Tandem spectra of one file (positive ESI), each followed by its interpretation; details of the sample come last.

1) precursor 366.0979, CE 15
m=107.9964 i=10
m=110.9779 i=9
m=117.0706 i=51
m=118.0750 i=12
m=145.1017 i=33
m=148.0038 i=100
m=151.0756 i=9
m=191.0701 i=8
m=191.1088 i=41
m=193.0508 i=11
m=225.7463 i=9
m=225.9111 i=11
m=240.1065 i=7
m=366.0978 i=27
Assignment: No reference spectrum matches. Formula: undetermined. Low-mass fragments fit 145.1017 C11H13+, 117.0706 C9H9+. Elutes at 3.1 min.

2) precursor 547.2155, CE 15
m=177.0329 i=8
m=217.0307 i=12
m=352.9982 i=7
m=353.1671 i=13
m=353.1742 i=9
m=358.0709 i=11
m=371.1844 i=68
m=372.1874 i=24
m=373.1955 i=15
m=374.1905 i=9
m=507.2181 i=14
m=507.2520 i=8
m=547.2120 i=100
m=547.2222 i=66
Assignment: Tentative composition C26H36NaO11+. Elutes at 3.1 min.
Annotated peaks: 217.0307 C6H10NaO7+; 371.1844 C20H28NaO5+; 547.2120 C26H36NaO11+ precursor

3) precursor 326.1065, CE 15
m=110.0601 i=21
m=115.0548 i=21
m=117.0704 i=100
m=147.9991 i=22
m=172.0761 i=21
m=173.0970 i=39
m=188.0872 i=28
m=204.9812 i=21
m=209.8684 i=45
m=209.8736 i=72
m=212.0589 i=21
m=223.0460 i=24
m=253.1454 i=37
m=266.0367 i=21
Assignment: Tentative composition C16H18FKN3O+. This ion alone may not settle the call. Elutes at 3.2 min.

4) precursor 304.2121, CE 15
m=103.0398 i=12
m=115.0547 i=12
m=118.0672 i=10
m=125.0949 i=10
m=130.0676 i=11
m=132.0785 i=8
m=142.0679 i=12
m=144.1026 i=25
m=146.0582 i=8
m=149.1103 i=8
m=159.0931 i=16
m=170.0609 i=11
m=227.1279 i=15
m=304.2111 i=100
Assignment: Tentative composition C15H30NO5+. A better scan would help confirm this. Elutes at 3.2 min.

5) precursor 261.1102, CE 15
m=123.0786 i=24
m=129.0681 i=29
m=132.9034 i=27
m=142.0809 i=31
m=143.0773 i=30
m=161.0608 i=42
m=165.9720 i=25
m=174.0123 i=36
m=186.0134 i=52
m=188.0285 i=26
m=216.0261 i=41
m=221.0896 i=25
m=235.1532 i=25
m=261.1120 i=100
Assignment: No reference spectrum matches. Formula: undetermined. Neutral losses: C5H8O4 to 129.0681. Elutes at 3.2 min.

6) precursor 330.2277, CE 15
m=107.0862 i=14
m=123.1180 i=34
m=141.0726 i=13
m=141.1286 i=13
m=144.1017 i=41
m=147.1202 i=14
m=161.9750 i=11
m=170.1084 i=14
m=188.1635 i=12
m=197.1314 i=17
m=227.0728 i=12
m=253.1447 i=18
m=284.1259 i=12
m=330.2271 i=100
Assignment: Tentative composition C17H32NO5+. Elutes at 3.2 min.

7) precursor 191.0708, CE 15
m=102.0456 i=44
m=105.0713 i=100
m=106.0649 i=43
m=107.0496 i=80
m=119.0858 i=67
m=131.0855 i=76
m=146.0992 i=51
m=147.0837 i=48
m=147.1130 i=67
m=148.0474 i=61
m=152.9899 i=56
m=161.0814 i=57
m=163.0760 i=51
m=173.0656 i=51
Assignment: The ion is C11H11O3+. A better scan would help confirm this. Much of the strong signal is not assigned to this ion. Elutes at 3.2 min.

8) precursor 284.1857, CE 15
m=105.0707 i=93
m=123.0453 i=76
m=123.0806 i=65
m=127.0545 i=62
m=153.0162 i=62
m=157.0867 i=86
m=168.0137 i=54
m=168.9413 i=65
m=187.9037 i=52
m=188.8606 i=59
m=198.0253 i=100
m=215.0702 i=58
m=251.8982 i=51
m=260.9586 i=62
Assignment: Tentative composition C15H26NO4+. A better scan would help confirm this. Much of the strong signal is not assigned to this ion. Elutes at 3.3 min.

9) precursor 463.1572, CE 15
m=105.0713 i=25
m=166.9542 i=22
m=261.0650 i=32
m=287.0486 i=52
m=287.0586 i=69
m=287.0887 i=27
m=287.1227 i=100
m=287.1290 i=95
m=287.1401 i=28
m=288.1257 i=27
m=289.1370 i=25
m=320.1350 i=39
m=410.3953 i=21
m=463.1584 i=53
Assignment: The ion is C21H28NaO10+. A better scan would help confirm this. Elutes at 3.3 min.

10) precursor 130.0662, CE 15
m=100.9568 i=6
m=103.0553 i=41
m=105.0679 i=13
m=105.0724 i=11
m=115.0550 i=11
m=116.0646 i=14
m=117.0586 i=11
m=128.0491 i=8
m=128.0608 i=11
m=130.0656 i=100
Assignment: The ion is C9H8N+. Possibly formed in the source. Elutes at 3.3 min.

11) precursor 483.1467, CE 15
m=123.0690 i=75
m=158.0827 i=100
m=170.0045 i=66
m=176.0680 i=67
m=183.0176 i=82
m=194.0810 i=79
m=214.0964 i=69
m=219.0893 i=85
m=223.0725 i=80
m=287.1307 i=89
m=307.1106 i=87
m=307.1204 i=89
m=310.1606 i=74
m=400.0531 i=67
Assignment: Tentative composition C20H28NaO12+. A better scan would help confirm this. Much of the strong signal is not assigned to this ion. Elutes at 3.4 min.

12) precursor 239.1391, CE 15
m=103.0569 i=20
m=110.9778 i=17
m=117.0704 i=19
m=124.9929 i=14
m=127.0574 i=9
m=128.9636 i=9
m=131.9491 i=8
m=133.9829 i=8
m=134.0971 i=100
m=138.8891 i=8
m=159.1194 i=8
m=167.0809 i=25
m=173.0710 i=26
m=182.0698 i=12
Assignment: Likely formula C12H18N2O3 ([M+H]+, ion C12H19N2O3+). Likely class: Carboxylic acids and derivatives. A better scan would help confirm this. Elutes at 3.4 min.
Annotated peaks: 117.0704 C9H9+; 134.0971 C9H12N+; 167.0809 C8H11N2O2+ (C4H8O lost); 173.0710 C10H9N2O+ (C2H10O2 lost)
Ranked candidates for C12H18N2O3 [M+H]+: CC(=O)NC(CCCCn1cccc1)C(=O)O (in silico), p=19%; not listed, p=81%

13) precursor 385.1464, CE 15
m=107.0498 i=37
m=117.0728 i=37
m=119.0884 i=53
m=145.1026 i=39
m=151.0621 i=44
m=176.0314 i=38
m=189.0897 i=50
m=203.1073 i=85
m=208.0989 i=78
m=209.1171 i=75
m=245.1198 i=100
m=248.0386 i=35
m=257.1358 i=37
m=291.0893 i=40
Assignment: The ion is C16H26NaO9+. A better scan would help confirm this. Elutes at 3.4 min.

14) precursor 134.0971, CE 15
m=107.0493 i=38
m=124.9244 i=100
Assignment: The ion is C9H12N+. A better scan would help confirm this. Much of the strong signal is not assigned to this ion. Elutes at 3.4 min.

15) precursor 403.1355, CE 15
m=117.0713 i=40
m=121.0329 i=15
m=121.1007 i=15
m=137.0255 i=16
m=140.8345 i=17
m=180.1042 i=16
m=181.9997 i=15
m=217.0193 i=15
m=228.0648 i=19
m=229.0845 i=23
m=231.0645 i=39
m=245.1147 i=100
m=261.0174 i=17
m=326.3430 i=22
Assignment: Tentative composition C19H24NaO8+. A better scan would help confirm this. Elutes at 3.5 min.

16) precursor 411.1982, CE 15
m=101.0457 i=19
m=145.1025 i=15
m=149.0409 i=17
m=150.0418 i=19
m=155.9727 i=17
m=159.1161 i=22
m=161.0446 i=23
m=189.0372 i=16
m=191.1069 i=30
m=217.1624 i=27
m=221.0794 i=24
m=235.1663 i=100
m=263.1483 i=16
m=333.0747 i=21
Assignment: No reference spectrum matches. Formula: undetermined. Neutral losses: C6H8O6 to 235.1663. Low-mass fragments fit 145.1025 C11H13+. Elutes at 3.5 min.

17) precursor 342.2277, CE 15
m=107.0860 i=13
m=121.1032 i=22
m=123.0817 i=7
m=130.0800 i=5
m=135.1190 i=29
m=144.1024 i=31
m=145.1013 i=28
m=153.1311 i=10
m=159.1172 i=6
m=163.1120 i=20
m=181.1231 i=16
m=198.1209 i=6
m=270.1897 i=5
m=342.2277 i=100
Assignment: Tentative composition C18H32NO5+. A better scan would help confirm this. Elutes at 3.5 min.

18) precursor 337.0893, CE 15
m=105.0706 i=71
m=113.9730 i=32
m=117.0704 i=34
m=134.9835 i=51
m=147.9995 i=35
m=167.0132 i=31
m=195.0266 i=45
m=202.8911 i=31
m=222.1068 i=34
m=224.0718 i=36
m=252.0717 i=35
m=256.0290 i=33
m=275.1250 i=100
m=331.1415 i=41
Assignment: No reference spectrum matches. Formula: undetermined. Low-mass fragments fit 117.0704 C9H9+, 105.0706 C8H9+. Elutes at 3.6 min.

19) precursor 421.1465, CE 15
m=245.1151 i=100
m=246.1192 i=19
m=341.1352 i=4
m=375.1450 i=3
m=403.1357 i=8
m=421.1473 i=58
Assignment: Likely formula C19H26O9 ([M+Na]+, ion C19H26NaO9+). Elutes at 3.6 min.
Annotated peaks: 245.1151 C13H18NaO3+; 403.1357 C19H24NaO8+ (H2O lost); 421.1473 C19H26NaO9+ precursor

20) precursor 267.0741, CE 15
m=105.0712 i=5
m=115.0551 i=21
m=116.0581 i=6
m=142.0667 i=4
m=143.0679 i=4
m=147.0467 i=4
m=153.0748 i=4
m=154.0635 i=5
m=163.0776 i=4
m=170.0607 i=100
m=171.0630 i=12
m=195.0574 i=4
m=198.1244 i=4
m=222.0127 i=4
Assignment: Tentative composition C13H12N2NaO3+. A better scan would help confirm this. Elutes at 3.6 min.
Annotated peaks: 105.0712 C8H9+; 115.0551 C9H7+; 154.0635 C9H9NNa+; 170.0607 C11H8NO+ (C2H4NNaO2 lost)
Ranked candidates for C13H12N2O3 [M+Na]+: 2-[3-(1H-indol-2-yl)prop-2-enoylamino]acetic acid, O=C(O)CNC(=O)C=Cc1cc2ccccc2[nH]1, p=11%; Indolyl-3-acryloylglycine, O=C(O)CNC(=O)C=Cc1c[nH]c2ccccc12, p=4%; not listed, p=85%

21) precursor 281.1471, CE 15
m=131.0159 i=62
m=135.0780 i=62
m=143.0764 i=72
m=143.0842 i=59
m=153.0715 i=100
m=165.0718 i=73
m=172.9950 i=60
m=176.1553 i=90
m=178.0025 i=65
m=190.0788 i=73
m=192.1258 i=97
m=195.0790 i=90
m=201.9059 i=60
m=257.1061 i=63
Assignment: Tentative composition C12H22N2NaO4+. This ion alone may not settle the call. Much of the strong signal is not assigned to this ion. Elutes at 3.6 min.

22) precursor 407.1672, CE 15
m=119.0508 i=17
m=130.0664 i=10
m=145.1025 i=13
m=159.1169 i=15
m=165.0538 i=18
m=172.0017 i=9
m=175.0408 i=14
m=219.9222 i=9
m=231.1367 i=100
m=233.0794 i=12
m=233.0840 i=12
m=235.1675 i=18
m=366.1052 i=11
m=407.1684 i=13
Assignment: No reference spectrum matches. Formula: undetermined. Neutral losses: C6H8O6 to 231.1367. Low-mass fragments fit 159.1169 C12H15+, 145.1025 C11H13+, 130.0664 C9H8N+. Elutes at 3.7 min.

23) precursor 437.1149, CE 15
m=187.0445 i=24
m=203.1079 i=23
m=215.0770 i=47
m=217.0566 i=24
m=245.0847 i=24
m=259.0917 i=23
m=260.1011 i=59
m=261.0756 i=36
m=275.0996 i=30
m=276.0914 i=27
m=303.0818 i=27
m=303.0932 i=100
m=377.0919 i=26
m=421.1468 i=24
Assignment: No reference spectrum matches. Ranked ion formulas (unconfirmed): C14H21N4O12+, score 0.14. Neutral losses: C2H4O2 to 377.0919. Elutes at 3.7 min.

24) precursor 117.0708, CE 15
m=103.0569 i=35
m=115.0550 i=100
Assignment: Tentative composition C9H9+. A better scan would help confirm this. Elutes at 3.7 min.

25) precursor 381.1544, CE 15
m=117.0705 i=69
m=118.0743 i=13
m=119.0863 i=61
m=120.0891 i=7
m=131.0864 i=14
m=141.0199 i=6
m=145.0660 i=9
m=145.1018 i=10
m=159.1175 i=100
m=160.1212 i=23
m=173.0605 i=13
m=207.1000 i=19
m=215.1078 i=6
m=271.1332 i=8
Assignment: Likely formula C19H24O8 ([M+H]+, ion C19H25O8+). Elutes at 3.8 min.
Annotated peaks: 117.0705 C9H9+; 119.0863 C9H11+; 131.0864 C10H11+; 145.0660 C10H9O+; 145.1018 C11H13+; 159.1175 C12H15+; 173.0605 C11H9O2+; 207.1000 C12H15O3+; 215.1078 C14H15O2+; 271.1332 C17H19O3+

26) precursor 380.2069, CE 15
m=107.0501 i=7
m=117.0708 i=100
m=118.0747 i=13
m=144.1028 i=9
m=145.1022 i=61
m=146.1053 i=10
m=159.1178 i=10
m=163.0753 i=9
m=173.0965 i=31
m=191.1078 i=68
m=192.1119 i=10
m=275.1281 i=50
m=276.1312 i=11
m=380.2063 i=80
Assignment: Tentative composition C20H30NO6+. Elutes at 3.8 min.
Annotated peaks: 107.0501 C7H7O+; 117.0708 C9H9+; 144.1028 C7H14NO2+; 145.1022 C11H13+; 159.1178 C12H15+; 163.0753 C10H11O2+; 173.0965 C12H13O+; 191.1078 C12H15O2+; 275.1281 C16H19O4+; 380.2063 C20H30NO6+ precursor

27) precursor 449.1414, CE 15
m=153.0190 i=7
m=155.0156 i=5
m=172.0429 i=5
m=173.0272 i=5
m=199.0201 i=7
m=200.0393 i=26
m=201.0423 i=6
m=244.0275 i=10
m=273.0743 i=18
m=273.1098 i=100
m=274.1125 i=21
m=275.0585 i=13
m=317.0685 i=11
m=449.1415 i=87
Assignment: Likely formula C20H26O10 ([M+Na]+, ion C20H26NaO10+). Elutes at 3.8 min.
Annotated peaks: 153.0190 C7H5O4+; 199.0201 C6H8NaO6+; 273.1098 C14H18NaO4+; 449.1415 C20H26NaO10+ precursor

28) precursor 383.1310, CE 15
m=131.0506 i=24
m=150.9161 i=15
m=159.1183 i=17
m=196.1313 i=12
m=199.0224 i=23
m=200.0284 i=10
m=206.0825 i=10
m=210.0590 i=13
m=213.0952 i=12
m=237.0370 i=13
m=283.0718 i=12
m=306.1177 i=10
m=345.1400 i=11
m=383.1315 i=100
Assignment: Tentative composition C16H24NaO9+. A better scan would help confirm this. Elutes at 3.8 min.

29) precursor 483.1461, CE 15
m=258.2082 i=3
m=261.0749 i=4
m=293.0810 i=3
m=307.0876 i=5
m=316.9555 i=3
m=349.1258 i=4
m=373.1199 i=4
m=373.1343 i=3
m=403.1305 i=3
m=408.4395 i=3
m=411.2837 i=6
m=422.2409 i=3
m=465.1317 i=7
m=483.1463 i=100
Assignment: Tentative composition C20H28NaO12+. A better scan would help confirm this. Elutes at 3.9 min.

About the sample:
Instrument: Waters SYNAPT G2-S
